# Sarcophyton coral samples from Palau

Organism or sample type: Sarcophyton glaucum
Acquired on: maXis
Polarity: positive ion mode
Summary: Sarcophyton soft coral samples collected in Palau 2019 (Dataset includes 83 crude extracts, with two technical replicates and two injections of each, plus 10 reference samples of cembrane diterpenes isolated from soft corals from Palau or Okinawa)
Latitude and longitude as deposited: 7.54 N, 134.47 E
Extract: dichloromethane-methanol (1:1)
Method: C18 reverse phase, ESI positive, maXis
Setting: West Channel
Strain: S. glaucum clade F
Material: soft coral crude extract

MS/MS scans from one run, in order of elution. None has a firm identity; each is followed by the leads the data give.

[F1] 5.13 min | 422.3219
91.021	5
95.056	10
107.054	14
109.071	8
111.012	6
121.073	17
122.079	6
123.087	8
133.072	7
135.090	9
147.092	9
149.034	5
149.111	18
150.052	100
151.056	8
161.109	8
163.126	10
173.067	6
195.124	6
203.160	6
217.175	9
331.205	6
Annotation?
Low-mass fragments fit 147.092 C9H11N2+.

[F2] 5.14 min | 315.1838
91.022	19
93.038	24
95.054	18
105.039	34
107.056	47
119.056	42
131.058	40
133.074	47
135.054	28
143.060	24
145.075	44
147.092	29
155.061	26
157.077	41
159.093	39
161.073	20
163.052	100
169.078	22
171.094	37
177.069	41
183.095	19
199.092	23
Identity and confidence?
Low-mass fragments fit 155.061 C10H7N2+, 147.092 C9H11N2+, 145.075 C9H9N2+.

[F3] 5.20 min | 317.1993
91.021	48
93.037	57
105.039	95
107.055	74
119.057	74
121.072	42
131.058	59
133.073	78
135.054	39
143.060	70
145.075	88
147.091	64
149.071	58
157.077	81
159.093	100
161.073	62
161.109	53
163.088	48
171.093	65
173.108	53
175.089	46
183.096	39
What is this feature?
Low-mass fragments fit 157.077 C10H9N2+, 147.091 C9H11N2+, 143.060 C9H7N2+.

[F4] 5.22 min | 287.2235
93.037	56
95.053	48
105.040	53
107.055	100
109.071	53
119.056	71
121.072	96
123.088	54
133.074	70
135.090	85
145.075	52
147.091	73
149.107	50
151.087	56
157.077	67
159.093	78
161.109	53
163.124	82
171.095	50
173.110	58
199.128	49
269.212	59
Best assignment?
Mass differences fit H2O to 269.212. Low-mass fragments fit 149.107 C9H13N2+.

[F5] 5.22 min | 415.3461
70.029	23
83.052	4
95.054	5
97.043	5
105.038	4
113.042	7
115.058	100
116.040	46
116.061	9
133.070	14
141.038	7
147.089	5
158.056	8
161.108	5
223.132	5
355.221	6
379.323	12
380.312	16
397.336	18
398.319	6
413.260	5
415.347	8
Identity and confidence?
Mass differences fit H2O to 397.336, 2 H2O to 379.323. Low-mass fragments fit 161.108 C10H13N2+, 70.029 C3H4NO+.

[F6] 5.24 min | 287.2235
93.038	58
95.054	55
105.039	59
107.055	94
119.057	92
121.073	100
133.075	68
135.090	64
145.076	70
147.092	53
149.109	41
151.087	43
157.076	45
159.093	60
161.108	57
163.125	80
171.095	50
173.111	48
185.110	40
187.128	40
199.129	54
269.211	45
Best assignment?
Mass differences fit H2O to 269.211. Low-mass fragments fit 161.108 C10H13N2+, 157.076 C10H9N2+, 147.092 C9H11N2+, 145.076 C9H9N2+.

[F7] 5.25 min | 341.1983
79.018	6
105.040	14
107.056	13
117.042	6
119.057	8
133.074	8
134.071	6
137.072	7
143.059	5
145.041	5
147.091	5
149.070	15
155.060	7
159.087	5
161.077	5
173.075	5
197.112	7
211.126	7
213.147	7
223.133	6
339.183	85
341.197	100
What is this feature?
Low-mass fragments fit 147.091 C9H11N2+, 79.018 C5H3O+. Candidate ion formulas, none certain: C19H25N4O2+ 0.12.

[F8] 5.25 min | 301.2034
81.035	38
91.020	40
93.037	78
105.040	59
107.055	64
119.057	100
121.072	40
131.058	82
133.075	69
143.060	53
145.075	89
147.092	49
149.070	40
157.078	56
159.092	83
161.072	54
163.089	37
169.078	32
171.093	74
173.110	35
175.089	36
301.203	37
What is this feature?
Low-mass fragments fit 159.092 C10H11N2+, 147.092 C9H11N2+, 143.060 C9H7N2+. Often a marker: 159.092 (tryptophan immonium); isomers are possible.

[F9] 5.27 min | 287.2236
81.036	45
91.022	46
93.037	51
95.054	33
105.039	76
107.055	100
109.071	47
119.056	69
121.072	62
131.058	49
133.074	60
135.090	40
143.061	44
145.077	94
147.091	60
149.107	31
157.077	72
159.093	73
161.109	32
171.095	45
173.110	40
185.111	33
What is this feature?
Low-mass fragments fit 147.091 C9H11N2+, 145.077 C9H9N2+, 143.061 C9H7N2+.

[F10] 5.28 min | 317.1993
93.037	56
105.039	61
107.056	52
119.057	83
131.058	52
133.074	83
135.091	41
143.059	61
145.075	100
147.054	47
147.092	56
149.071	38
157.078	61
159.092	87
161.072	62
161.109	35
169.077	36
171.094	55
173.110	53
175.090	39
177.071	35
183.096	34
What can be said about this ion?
Low-mass fragments fit 147.092 C9H11N2+, 135.091 C8H11N2+.

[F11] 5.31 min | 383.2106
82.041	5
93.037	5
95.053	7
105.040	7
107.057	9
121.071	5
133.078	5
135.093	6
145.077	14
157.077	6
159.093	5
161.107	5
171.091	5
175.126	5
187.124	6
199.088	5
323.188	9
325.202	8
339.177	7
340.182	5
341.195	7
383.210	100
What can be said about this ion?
Mass differences fit C2H4O2 to 323.188. Low-mass fragments fit 171.091 C11H11N2+, 161.107 C10H13N2+, 145.077 C9H9N2+.

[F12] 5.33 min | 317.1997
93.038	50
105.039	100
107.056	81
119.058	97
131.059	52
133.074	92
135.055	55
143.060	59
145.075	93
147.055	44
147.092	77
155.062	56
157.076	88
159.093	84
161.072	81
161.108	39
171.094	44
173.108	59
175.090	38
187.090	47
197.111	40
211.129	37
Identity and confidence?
Low-mass fragments fit 161.108 C10H13N2+, 157.076 C10H9N2+, 147.092 C9H11N2+, 143.060 C9H7N2+.

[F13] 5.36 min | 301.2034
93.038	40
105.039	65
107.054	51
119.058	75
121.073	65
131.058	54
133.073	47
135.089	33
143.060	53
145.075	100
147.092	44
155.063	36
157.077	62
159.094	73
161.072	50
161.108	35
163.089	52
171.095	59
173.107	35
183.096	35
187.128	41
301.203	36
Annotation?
Low-mass fragments fit 173.107 C11H13N2+, 161.108 C10H13N2+, 143.060 C9H7N2+.

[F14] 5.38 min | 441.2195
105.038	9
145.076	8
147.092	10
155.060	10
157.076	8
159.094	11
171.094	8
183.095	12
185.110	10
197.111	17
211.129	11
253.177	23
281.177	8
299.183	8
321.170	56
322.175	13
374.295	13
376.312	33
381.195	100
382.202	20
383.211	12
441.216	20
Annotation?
Low-mass fragments fit 157.076 C10H9N2+, 147.092 C9H11N2+, 145.076 C9H9N2+.

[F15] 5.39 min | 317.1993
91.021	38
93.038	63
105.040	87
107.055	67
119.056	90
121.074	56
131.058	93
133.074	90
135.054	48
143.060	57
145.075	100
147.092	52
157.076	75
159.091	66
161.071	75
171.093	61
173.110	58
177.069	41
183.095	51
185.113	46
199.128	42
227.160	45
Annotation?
Low-mass fragments fit 159.091 C10H11N2+, 157.076 C10H9N2+, 147.092 C9H11N2+, 143.060 C9H7N2+. Often a marker: 159.091 (tryptophan immonium); isomers are possible.

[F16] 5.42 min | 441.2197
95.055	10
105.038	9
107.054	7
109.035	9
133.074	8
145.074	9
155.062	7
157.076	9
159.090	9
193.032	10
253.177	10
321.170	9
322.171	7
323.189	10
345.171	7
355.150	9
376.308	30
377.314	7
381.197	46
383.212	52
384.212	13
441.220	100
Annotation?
Mass differences fit C2H4O2 to 381.197. Low-mass fragments fit 157.076 C10H9N2+.

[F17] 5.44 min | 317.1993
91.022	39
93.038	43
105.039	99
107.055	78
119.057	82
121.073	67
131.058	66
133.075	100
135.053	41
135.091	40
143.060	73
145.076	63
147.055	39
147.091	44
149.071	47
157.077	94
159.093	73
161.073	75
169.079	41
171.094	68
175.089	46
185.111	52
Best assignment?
Low-mass fragments fit 147.091 C9H11N2+, 145.076 C9H9N2+, 143.060 C9H7N2+.

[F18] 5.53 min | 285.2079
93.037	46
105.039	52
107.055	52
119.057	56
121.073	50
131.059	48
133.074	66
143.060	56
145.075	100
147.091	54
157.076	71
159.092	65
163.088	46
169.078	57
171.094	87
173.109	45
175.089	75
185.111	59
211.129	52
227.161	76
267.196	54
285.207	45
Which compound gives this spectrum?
Mass differences fit H2O to 267.196. Low-mass fragments fit 157.076 C10H9N2+, 147.091 C9H11N2+, 145.075 C9H9N2+, 143.060 C9H7N2+.

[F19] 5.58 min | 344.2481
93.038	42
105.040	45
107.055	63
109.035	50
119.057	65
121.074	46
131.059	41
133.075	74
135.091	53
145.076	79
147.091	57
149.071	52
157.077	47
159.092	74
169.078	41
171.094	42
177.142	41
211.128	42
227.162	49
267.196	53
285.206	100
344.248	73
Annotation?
Not annotated.

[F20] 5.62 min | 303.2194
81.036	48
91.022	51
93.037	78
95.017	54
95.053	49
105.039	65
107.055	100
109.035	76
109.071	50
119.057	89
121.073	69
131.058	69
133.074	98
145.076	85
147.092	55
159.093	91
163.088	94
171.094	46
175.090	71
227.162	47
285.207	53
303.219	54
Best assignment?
Low-mass fragments fit 147.092 C9H11N2+, 145.076 C9H9N2+.

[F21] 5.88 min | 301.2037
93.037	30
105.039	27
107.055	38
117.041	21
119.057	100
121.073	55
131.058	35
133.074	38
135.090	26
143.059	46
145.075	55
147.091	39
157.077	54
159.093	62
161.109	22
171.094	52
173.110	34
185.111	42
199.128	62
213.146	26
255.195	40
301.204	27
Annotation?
Low-mass fragments fit 147.091 C9H11N2+, 145.075 C9H9N2+.

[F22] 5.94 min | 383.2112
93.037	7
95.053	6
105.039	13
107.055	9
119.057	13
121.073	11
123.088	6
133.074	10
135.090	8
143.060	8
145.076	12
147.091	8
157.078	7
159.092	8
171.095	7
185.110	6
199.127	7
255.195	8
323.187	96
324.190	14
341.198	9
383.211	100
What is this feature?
Low-mass fragments fit 145.076 C9H9N2+, 143.060 C9H7N2+.
